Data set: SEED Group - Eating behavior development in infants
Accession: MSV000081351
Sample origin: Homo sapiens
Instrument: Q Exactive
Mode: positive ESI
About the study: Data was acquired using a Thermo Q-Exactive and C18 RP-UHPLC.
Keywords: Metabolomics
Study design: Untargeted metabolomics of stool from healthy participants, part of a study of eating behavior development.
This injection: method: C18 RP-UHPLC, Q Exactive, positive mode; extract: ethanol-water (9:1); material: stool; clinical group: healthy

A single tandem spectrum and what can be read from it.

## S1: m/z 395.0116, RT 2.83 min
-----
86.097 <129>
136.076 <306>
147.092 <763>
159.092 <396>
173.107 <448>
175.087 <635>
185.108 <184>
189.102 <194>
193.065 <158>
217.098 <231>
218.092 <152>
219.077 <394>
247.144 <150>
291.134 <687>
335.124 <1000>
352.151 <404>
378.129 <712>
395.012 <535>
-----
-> Fragments with one fitting formula: 173.107 C11H13N2+, 159.092 C10H11N2+, 147.092 C9H11N2+, 136.076 C8H10NO+, 86.097 C5H12N+. Possible markers: 159.092 (tryptophan immonium), 136.076 (tyrosine immonium).
